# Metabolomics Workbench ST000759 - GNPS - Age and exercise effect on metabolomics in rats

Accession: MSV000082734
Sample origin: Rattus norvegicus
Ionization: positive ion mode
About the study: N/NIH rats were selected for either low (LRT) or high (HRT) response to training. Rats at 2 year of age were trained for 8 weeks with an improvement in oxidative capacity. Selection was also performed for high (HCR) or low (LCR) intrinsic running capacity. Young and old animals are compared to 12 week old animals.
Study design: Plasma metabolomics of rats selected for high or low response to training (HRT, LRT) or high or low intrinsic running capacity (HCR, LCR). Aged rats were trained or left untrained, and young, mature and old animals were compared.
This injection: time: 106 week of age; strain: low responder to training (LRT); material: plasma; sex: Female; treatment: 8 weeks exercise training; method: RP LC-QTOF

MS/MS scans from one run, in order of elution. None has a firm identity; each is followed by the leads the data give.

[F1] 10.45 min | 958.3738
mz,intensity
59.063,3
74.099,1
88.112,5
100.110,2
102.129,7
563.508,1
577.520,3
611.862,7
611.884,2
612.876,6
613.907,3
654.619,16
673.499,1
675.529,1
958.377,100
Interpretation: By mass alone: 102.129 C6H16N+, 88.112 C5H14N+.

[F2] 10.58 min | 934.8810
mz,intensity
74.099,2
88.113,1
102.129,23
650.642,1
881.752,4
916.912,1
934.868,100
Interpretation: By mass alone: 102.129 C6H16N+, 88.113 C5H14N+.

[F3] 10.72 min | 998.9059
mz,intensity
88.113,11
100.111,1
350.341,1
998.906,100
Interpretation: Tentative composition C64H120NO6+. A better scan would help confirm this. Estimated probability 0.79.
Peak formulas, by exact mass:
- 998.906 = C64H120NO6+ precursor
- 350.341 = C23H44NO+

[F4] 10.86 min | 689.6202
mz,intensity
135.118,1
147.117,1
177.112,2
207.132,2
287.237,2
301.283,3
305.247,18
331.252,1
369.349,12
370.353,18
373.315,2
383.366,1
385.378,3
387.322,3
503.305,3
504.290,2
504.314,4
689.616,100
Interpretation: By mass alone: 147.117 C11H15+, 135.118 C10H15+.

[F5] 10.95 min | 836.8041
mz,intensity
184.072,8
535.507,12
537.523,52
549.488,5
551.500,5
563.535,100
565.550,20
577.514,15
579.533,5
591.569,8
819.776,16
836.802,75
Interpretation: Composition C53H106NO5+; not identified further.

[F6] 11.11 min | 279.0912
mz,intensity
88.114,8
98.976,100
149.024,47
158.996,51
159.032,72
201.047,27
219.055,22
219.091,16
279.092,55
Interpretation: Likely metal adduct ion. Estimated probability 0.56.

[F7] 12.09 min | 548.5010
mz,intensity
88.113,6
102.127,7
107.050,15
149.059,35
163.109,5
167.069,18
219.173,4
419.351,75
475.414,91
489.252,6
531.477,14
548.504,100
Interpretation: Likely Irganox 1076, CCCCCCCCCCCCCCCCCCOC(=O)CCc1cc(C(C)(C)C)c(O)c(C(C)(C)C)c1 or a close isomer (C35H62O3, [M+NH4]+). Class: Fatty Acyls. Estimated probability 0.86.
Peak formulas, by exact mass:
- 548.504 = C35H66NO3+ precursor
- 531.477 = C35H63O3+
- 475.414 = C31H55O3+
- 419.351 = C27H47O3+
- 167.069 = C9H11O3+
- 149.059 = C9H9O2+
- 107.050 = C7H7O+
Possible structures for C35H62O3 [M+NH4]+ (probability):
- Irganox 1076, CCCCCCCCCCCCCCCCCCOC(=O)CCc1cc(C(C)(C)C)c(O)c(C(C)(C)C)c1 (38%)
- octadecyl 3-(2,3-ditert-butyl-4-hydroxyphenyl)propanoate, CCCCCCCCCCCCCCCCCCOC(=O)CCc1ccc(O)c(C(C)(C)C)c1C(C)(C)C (3%)
- not listed (59%)

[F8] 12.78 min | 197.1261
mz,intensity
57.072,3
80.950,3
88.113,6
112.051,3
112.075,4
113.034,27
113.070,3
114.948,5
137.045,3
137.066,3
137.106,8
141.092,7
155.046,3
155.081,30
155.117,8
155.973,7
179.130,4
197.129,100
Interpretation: Precursor loses C2H2O to 155.117, C3H6 to 155.081, C2H4O2 to 137.106. By mass alone: 113.070 C5H9N2O+, 88.113 C5H14N+.

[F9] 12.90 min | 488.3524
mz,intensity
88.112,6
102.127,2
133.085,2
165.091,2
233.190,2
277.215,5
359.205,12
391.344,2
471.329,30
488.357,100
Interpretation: Precursor loses NH3 to 471.329. By mass alone: 102.127 C6H16N+, 88.112 C5H14N+.

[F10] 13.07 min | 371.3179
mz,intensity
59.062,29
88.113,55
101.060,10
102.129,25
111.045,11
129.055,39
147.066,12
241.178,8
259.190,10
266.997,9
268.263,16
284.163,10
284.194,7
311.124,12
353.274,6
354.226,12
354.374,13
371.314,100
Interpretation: By mass alone: 129.055 C6H9O3+, 111.045 C6H7O2+, 102.129 C6H16N+, 101.060 C5H9O2+.

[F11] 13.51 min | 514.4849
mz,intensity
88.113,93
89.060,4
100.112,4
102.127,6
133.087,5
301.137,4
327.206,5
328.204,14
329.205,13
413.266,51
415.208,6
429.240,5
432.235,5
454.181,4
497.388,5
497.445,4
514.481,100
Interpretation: By mass alone: 133.087 C6H13O3+, 102.127 C6H16N+, 88.113 C5H14N+.

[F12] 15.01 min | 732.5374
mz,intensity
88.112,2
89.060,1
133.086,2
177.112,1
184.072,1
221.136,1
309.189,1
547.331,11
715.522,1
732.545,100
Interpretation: By mass alone: 133.086 C6H13O3+, 89.060 C4H9O2+, 88.112 C5H14N+.

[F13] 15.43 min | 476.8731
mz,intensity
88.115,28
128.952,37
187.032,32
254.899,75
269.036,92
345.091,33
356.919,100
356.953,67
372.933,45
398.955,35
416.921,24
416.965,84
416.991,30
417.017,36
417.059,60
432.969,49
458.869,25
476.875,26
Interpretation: Likely inorganic or metal-containing ion. Estimated probability 0.65.

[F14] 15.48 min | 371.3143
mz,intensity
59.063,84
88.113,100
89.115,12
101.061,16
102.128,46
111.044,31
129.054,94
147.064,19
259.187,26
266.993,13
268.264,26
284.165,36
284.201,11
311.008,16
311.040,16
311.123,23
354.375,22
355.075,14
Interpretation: By mass alone: 111.044 C6H7O2+, 102.128 C6H16N+, 101.061 C5H9O2+.

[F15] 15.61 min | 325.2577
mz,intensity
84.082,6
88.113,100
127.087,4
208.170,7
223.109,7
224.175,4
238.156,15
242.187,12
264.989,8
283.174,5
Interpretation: By mass alone: 88.113 C5H14N+, 84.082 C5H10N+.

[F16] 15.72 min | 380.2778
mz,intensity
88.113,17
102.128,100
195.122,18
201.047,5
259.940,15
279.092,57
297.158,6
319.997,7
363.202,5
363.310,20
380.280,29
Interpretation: By mass alone: 102.128 C6H16N+, 88.113 C5H14N+.

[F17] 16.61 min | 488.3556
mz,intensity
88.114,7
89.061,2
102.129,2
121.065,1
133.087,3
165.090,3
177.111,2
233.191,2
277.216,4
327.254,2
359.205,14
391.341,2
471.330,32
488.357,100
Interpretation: [M+NH4]+ of C26H46O7; a weak lead is CC(C)(C)CC(C)(C)c1ccc(OCCOCCOCCOCCOCCOCCO)cc1 or something close to it. Estimated probability 0.53.
Peak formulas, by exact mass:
- 488.357 = C26H50NO7+ precursor
- 471.330 = C26H47O7+
- 391.341 = C22H47O5+
- 359.205 = C18H31O7+
- 327.254 = C19H35O4+
- 233.191 = C16H25O+
- 165.090 = C10H13O2+
- 121.065 = C8H9O+
Possible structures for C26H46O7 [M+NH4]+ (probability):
- CC(C)(C)CC(C)(C)c1ccc(OCCOCCOCCOCCOCCOCCO)cc1 (45%)
- not listed (55%)

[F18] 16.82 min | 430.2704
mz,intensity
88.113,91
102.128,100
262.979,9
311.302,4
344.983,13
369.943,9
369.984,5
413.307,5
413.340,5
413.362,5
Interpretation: By mass alone: 102.128 C6H16N+, 88.113 C5H14N+.

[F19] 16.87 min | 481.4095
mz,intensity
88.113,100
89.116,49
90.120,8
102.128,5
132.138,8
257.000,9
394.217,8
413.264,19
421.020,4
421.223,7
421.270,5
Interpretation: By mass alone: 132.138 C7H18NO+, 88.113 C5H14N+.

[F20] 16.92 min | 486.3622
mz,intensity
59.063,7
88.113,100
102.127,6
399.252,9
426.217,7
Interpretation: Ranked ion formulas (unconfirmed): C27H52NO4S+, score 0.09. By mass alone: 102.127 C6H16N+, 88.113 C5H14N+.

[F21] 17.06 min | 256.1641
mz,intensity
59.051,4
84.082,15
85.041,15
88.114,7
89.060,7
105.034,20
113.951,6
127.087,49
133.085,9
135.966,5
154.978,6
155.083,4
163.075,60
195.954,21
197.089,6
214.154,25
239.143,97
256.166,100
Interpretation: Precursor loses C2H2O to 214.154. By mass alone: 89.060 C4H9O2+, 84.082 C5H10N+.

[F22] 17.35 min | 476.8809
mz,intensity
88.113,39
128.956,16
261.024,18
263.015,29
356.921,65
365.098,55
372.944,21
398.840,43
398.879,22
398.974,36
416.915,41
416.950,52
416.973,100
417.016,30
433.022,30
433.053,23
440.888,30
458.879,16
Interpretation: Likely inorganic or metal-containing ion. Estimated probability 0.65.

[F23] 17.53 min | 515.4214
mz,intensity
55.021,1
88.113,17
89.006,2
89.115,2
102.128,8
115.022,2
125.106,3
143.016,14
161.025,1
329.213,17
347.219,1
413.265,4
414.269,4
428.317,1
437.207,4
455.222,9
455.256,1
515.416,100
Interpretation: By mass alone: 102.128 C6H16N+, 88.113 C5H14N+.

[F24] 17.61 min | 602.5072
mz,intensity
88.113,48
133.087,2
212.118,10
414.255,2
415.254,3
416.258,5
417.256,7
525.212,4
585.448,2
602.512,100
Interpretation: By mass alone: 133.087 C6H13O3+, 88.113 C5H14N+.

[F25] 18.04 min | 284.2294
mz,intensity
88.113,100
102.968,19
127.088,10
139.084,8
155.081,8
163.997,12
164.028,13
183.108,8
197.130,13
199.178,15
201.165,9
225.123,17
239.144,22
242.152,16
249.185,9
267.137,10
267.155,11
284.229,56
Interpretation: No annotation.
